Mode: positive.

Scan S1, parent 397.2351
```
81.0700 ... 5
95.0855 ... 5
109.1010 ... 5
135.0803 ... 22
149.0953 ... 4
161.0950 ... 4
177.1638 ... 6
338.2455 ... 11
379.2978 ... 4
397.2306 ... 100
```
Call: Fragments with one fitting formula: 135.0803 C9H11O+, 109.1010 C8H13+, 95.0855 C7H11+, 81.0700 C6H9+. Retention time: 7.5 min.

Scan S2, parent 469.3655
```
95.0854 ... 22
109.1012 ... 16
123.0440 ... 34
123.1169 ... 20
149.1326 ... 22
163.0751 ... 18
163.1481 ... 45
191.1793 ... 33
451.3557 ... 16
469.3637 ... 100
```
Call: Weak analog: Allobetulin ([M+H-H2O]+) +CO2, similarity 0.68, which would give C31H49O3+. Tentative formulas, best first: C31H49O3+ (91% of fragment height); C29H50NaO3+ (91% of fragment height). Under C31H49O3+: main product ions: 451.3557 C31H47O2+, 191.1793 C14H23+, 163.1481 C12H19+, 163.0751 C10H11O2+, 149.1326 C11H17+, 123.1169 C9H15+, 123.0440 C7H7O2+, 109.1012 C8H13+, 95.0854 C7H11+. Neutral losses: H2O to 451.3557. Retention time: 7.5 min.

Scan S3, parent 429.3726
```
81.0700 ... 28 = C6H9+
85.0286 ... 32 = C4H5O2+
91.0541 ... 26 = C7H7+
95.0855 ... 32 = C7H11+
119.0852 ... 22 = C9H11+
131.0854 ... 26 = C10H11+
159.0917 ... 43
188.0703 ... 100
205.0974 ... 32
411.3632 ... 57 = C29H47O+ loss of H2O
```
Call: Tentative composition C29H49O2+. (p = 0.85). Retention time: 7.5 min.

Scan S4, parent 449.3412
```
81.0701 ... 10 = C6H9+
95.0854 ... 14 = C7H11+
107.0854 ... 9 = C8H11+
109.1011 ... 10 = C8H13+
112.9997 ... 49
123.0440 ... 16 = C7H7O2+
149.1325 ... 14 = C11H17+
163.1480 ... 45 = C12H19+
169.0259 ... 100 = C9H6NaO2+
449.3478 ... 9
```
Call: Tentative composition C29H46NaO2+. Another ion of the same compound would help confirm this. (p = 0.58). Retention time: 7.5 min.

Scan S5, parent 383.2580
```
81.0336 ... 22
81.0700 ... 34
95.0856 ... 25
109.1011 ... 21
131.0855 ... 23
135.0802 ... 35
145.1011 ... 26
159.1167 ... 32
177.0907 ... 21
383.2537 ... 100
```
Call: Fragments with one fitting formula: 159.1167 C12H15+, 145.1011 C11H13+, 135.0802 C9H11O+, 131.0855 C10H11+, 109.1011 C8H13+, 95.0856 C7H11+, 81.0700 C6H9+, 81.0336 C5H5O+. Retention time: 7.5 min.

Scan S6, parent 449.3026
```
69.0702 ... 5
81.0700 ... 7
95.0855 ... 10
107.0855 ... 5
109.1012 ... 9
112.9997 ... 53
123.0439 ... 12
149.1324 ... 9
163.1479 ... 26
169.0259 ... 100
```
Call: Tentative composition C30H41O3+. This scan alone may not settle the call. Some main peaks are unassigned, so the spectrum may be mixed. Retention time: 7.6 min.

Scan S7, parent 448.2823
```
134.0964 ... 6 = C9H12N+
156.0784 ... 24 = C9H11NNa+
202.0836 ... 24 = C10H13NNaO2+
287.1981 ... 17 = C17H28NaO2+
448.2821 ... 100 = precursor
```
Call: Likely formula C27H39NO3 ([M+Na]+, ion C27H39NNaO3+). (p = 0.74). Retention time: 7.7 min.
Ranked candidates for C27H39NO3 [M+Na]+: Spongidepsin, C#CCCCC1CC(C)CCC(C)CC(C)C(=O)N(C)C(Cc2ccccc2)C(=O)O1 (26%); none of these (74%)

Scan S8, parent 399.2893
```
67.0546 ... 24 = C5H7+
81.0701 ... 41 = C6H9+
93.0698 ... 26 = C7H9+
95.0855 ... 50 = C7H11+
105.0699 ... 21 = C8H9+
121.1010 ... 23
135.0803 ... 34 = C9H11O+
145.1009 ... 22 = C11H13+
369.2531 ... 100
387.2632 ... 57
```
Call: Composition C26H39O3+; not identified further. (p = 0.99). Retention time: 7.8 min.

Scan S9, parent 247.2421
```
81.0700 ... 22 = C6H9+
93.0699 ... 20 = C7H9+
95.0855 ... 23 = C7H11+
107.0856 ... 20 = C8H11+
109.1012 ... 13 = C8H13+
121.1012 ... 31
124.0869 ... 100
135.1168 ... 39
149.1325 ... 27 = C11H17+ loss of C7H14
247.2420 ... 63 = precursor
```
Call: Composition C18H31+; not identified further. (p = 1.00). Retention time: 7.8 min.
Ranked candidates: octadeca-7,9,12-trien-6-ol, CCCCCC=CCC=CC=CC(O)CCCCC as [M+H-H2O]+ (16%); octadeca-9,12,15-trien-8-ol, CCC=CCC=CCC=CC(O)CCCCCCC as [M+H-H2O]+ (8%); octadeca-3,6,9,12-tetraene, CCC=CCC=CCC=CCC=CCCCCC as [M+H]+ (6%); none of these (70%)

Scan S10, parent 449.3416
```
81.0701 ... 52 = C6H9+
95.0855 ... 48 = C7H11+
109.1012 ... 43 = C8H13+
121.1011 ... 26
123.0440 ... 100 = C7H7O2+
123.1168 ... 25 = C9H15+
149.1326 ... 30 = C11H17+
163.1482 ... 57 = C12H19+
169.0260 ... 36
449.3445 ... 38 = precursor
```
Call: Tentative composition C31H45O2+. This scan alone may not settle the call. (p = 0.74). Retention time: 7.9 min.

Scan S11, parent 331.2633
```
81.0701 ... 20 = C6H9+
95.0855 ... 22 = C7H11+
109.1012 ... 15 = C8H13+
119.0855 ... 14 = C9H11+
121.1011 ... 16
133.1012 ... 14 = C10H13+
135.1168 ... 15
147.1168 ... 13 = C11H15+
161.1324 ... 17 = C12H17+
331.2630 ... 100 = precursor
```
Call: Tentatively the lipid FA 22:4;O (C22H36O3, [M+H-H2O]+). (p = 0.84). Retention time: 8.0 min.

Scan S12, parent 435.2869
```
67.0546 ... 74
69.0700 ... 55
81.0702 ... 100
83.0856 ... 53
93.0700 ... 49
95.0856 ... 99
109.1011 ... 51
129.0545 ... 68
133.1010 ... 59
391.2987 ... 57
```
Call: Tentative formulas, best first: C22H44O6P+ (100% of fragment height); C27H40NaO3+ (100% of fragment height). Top candidate: [M+H]+ of C22H43O6P. Under C22H44O6P+: fragments: 391.2987 C21H44O4P+, 133.1010 C10H13+, 129.0545 C6H9O3+, 109.1011 C8H13+, 95.0856 C7H11+, 93.0700 C7H9+, 83.0856 C6H11+, 81.0702 C6H9+, 69.0700 C5H9+, 67.0546 C5H7+. Retention time: 8.0 min.

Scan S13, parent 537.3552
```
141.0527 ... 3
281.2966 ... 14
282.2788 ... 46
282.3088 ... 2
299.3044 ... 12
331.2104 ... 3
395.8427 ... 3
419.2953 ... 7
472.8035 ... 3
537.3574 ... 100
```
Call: Composition C32H50NaO5+; not identified further. Another ion of the same compound would help confirm this. Retention time: 8.2 min.

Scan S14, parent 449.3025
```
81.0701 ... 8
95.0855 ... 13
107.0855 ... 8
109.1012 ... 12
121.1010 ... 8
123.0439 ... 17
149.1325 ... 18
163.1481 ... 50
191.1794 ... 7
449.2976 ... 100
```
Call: Tentative formulas, best first: C25H41N2O5+ (86% of fragment height). Fragments with one fitting formula: 163.1481 C12H19+, 149.1325 C11H17+, 123.0439 C7H7O2+, 109.1012 C8H13+, 107.0855 C8H11+, 95.0855 C7H11+, 81.0701 C6H9+. Retention time: 8.3 min.

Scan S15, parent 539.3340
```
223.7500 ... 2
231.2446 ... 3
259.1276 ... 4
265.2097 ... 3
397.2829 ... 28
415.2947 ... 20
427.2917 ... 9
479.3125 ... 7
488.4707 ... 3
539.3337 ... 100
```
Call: Composition C31H48NaO6+; not identified further. Another ion of the same compound would help confirm this. Retention time: 8.3 min.

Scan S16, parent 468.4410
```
62.0605 ... 25 = C2H8NO+
85.0649 ... 11 = C5H9O+
102.0914 ... 30 = C5H12NO+
123.1169 ... 8 = C9H15+
191.1794 ... 14 = C14H23+
192.1827 ... 9
311.2943 ... 71 = C20H39O2+
328.3210 ... 12 = C20H42NO2+
368.3526 ... 88 = C23H46NO2+
468.4417 ... 100 = precursor
```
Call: Likely CCCCCCCCCCCCCCCCCC(=O)OCCN1C(C)(C)CC(O)CC1(C)C or a close isomer (C29H57NO3, [M+H]+). Class: Fatty Acyls. (p = 0.71). Retention time: 8.3 min.
Ranked candidates for C29H57NO3 [M+H]+: CCCCCCCCCCCCCCCCCC(=O)OCCN1C(C)(C)CC(O)CC1(C)C (71%); none of these (29%)

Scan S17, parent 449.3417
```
81.0700 ... 15 = C6H9+
95.0856 ... 15 = C7H11+
107.0855 ... 15 = C8H11+
109.1012 ... 19 = C8H13+
121.1012 ... 17
123.0440 ... 39 = C7H7O2+
149.1325 ... 34 = C11H17+
163.1481 ... 100 = C12H19+
189.0909 ... 14 = C12H13O2+
449.3470 ... 30
```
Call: Tentative composition C31H45O2+. (p = 0.89). Retention time: 8.3 min.

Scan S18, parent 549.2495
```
81.0699 ... 8 = C6H9+
95.0859 ... 13 = C7H11+
388.7400 ... 9
476.2193 ... 13 = C30H28N4O2+•
477.2652 ... 42 = C31H33N4O+ loss of C2O3
491.8235 ... 9
503.2431 ... 26 = C32H31N4O2+ loss of CH2O2
505.2598 ... 21 = C32H33N4O2+ loss of CO2
521.2625 ... 15
549.2500 ... 100 = precursor
```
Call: Tentative composition C33H33N4O4+. (p = 0.58). Retention time: 8.4 min.
Ranked candidates for C33H32N4O4 [M+H]+: C=Cc1c(C)c2cc3nc4c5c6[nH]c(cc7nc(cc1[nH]2)C(C)=C7CC)c(C)c6C(=O)OC5(O)C(=O)CCC4C3C (9%); C=CC1=C(C)c2cc3[nH]c(c4c5[nH]c(cc6nc(cc1n2)C(C)=C6CC)c(C)c5C(=O)OC4=O)C(CCC=O)C3C (in silico) (5%); none of these (86%)

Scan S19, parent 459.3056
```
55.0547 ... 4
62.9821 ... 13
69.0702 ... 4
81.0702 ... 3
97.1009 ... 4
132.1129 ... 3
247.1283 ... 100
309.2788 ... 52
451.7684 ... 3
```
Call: Tentative formulas, best first: C23H43N2O7+ (78% of fragment height). Under C23H43N2O7+: fragment formulas: 309.2788 C20H37O2+, 247.1283 C10H19N2O5+, 97.1009 C7H13+, 69.0702 C5H9+, 55.0547 C4H7+. Retention time: 8.4 min.

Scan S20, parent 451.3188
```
95.0855 ... 15 = C7H11+
107.0855 ... 11 = C8H11+
109.1012 ... 10 = C8H13+
121.1012 ... 10
123.0440 ... 34 = C7H7O2+
135.1171 ... 9
149.1326 ... 29 = C11H17+
163.0753 ... 10 = C10H11O2+
163.1482 ... 100 = C12H19+
191.1796 ... 8 = C14H23+
```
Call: Tentative composition C28H44NaO3+. Another ion of the same compound would help confirm this. (p = 0.76). Retention time: 8.5 min.

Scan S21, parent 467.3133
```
95.0857 ... 13 = C7H11+
109.1009 ... 9 = C8H13+
123.0439 ... 12 = C7H7O2+
135.1169 ... 15
149.1328 ... 7 = C11H17+
150.0651 ... 8
163.0753 ... 9 = C10H11O2+
191.1794 ... 100 = C14H23+
407.2917 ... 66 = C26H40NaO2+ loss of C2H4O2
467.3132 ... 84 = precursor
```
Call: Tentative composition C28H44NaO4+. Another ion of the same compound would help confirm this. (p = 0.63). Retention time: 8.5 min.

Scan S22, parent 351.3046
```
95.0854 ... 11 = C7H11+
107.0858 ... 10 = C8H11+
109.1012 ... 11 = C8H13+
119.0858 ... 9 = C9H11+
159.1172 ... 11 = C12H15+
161.1328 ... 9 = C12H17+
171.1174 ... 8 = C13H15+
173.1322 ... 7 = C13H17+
241.1951 ... 11 = C18H25+
351.3044 ... 100 = precursor
```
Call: Tentative composition C26H39+. (p = 0.74). Retention time: 8.7 min.

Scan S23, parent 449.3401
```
81.0701 ... 8 = C6H9+
95.0854 ... 9 = C7H11+
107.0856 ... 7 = C8H11+
109.1012 ... 8 = C8H13+
123.0440 ... 12 = C7H7O2+
149.1324 ... 15 = C11H17+
161.1324 ... 6 = C12H17+
163.0754 ... 7 = C10H11O2+
163.1480 ... 43 = C12H19+
449.3402 ... 100 = precursor
```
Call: Tentative composition C31H45O2+. Class: Prenol lipids. (p = 0.89). Retention time: 8.7 min.

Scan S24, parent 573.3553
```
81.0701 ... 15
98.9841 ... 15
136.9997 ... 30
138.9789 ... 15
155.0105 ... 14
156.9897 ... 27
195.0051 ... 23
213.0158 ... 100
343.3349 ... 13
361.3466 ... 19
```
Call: Tentative formulas, best first: C30H54O8P+ (100% of fragment height). Fragments with one fitting formula: 81.0701 C6H9+. Retention time: 8.8 min.

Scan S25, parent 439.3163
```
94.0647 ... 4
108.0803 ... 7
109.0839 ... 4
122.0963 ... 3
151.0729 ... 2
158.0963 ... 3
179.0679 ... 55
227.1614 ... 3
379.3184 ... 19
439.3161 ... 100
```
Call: Fragments with one fitting formula: 158.0963 C11H12N+, 122.0963 C8H12N+, 108.0803 C7H10N+, 94.0647 C6H8N+. Retention time: 8.8 min.

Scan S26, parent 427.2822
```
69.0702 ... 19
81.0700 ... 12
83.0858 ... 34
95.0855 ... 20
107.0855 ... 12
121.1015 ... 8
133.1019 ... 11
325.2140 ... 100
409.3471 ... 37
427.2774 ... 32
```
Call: Fragments with one fitting formula: 133.1019 C10H13+, 107.0855 C8H11+, 95.0855 C7H11+, 83.0858 C6H11+, 81.0700 C6H9+, 69.0702 C5H9+. Retention time: 8.8 min.

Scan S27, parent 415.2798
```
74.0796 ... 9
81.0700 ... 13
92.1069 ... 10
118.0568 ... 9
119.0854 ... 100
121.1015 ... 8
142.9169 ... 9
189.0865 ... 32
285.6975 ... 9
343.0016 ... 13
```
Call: Tentative formulas, best first: C21H39N2O6+ (48% of fragment height). Fragments with one fitting formula: 119.0854 C9H11+, 81.0700 C6H9+. Retention time: 8.9 min.

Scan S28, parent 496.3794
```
122.0965 ... 27 = C8H12N+
152.0702 ... 30 = C8H10NO2+
158.0964 ... 42 = C11H12N+
166.0865 ... 78 = C9H12NO2+
178.0862 ... 21 = C10H12NO2+
180.1020 ... 27 = C10H14NO2+
192.1018 ... 27 = C11H14NO2+
284.1643 ... 21 = C18H22NO2+
378.3162 ... 100 = C27H40N+
436.3201 ... 69 = C29H42NO2+ loss of C3H8O
```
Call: Tentative composition C32H50NO3+. This scan alone may not settle the call. (p = 0.87). Retention time: 9.0 min.

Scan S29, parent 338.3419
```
57.0704 ... 65 = C4H9+
69.0702 ... 79 = C5H9+
71.0858 ... 44 = C5H11+
81.0700 ... 49 = C6H9+
83.0857 ... 95 = C6H11+
95.0855 ... 56 = C7H11+
97.1012 ... 91 = C7H13+
111.1168 ... 39 = C8H15+
321.3152 ... 41 = C22H41O+ loss of NH3
338.3417 ... 100 = precursor
```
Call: Likely formula C22H43NO ([M+H]+, ion C22H44NO+). Class: Fatty Acyls. (p = 0.95). Retention time: 9.1 min.

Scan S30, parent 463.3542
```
57.0703 ... 11 = C4H9+
71.0858 ... 8 = C5H11+
83.0858 ... 6 = C6H11+
85.1010 ... 6 = C6H13+
127.0752 ... 18 = C7H11O2+
139.0752 ... 25 = C8H11O2+
177.0910 ... 7 = C11H13O2+
417.3713 ... 6
445.3703 ... 11
463.3535 ... 100 = precursor
```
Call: Tentative composition C30H48NaO2+. Another ion of the same compound would help confirm this. (p = 0.56). Retention time: 9.2 min.

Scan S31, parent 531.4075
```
57.0703 ... 23 = C4H9+
69.0701 ... 6 = C5H9+
71.0858 ... 26 = C5H11+
73.0287 ... 23 = C3H5O2+
77.0057 ... 6 = C2H5OS+
85.1013 ... 16 = C6H13+
97.1012 ... 10 = C7H13+
105.0005 ... 100 = C3H5O2S+
123.0110 ... 5 = C3H7O3S+
345.2090 ... 6 = C18H33O4S+
```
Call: Likely CCCCCCCCCCCCOC(=O)CCSCCC(=O)OCCCCCCC(O)CCCCC or a close isomer (C30H58O5S, [M+H]+). Class: Carboxylic acids and derivatives. (p = 0.87). Retention time: 9.8 min.
Ranked candidates for C30H58O5S [M+H]+: Didodecyl 3,3'-sulphinylbispropionate, CCCCCCCCCCCCOC(=O)CC[S+]([O-])CCC(=O)OCCCCCCCCCCCC (30%); CCCCCCCCCCCCOC(=O)CCSCCC(=O)OCCCCCCC(O)CCCCC (5%); CCCCCCCCCCCCOC(=O)CCSCC(O)C(=O)OCCCCCCCCCCCC (4%); CC(C)CCCCCCCCCOC(=O)CC[S+]([O-])CCC(=O)OCCCCCCCCCC(C)C (in silico) (3%); CCCCCCCCCCCCOC(=O)CCSCCC(=O)OCCCCCCCCCCCCO (in silico) (3%); none of these (55%)

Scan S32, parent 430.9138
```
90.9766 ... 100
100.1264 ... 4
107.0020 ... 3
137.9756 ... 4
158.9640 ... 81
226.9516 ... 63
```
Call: Reads as salt cluster ion (C6H6O12Na7+). (p = 0.84). Retention time: 10.0 min.

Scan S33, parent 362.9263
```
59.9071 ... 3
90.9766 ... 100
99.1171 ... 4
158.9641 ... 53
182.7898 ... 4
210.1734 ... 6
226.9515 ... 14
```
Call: Reads as salt cluster ion (C5H5O10Na6+). (p = 0.94). Retention time: 10.1 min.

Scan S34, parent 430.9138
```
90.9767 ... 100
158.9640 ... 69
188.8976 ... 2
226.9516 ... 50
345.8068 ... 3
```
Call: Reads as salt cluster ion (C6H6O12Na7+). (p = 0.84). Retention time: 10.4 min.

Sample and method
Source given for the study: environmental samples
MS platform: Q Exactive
Study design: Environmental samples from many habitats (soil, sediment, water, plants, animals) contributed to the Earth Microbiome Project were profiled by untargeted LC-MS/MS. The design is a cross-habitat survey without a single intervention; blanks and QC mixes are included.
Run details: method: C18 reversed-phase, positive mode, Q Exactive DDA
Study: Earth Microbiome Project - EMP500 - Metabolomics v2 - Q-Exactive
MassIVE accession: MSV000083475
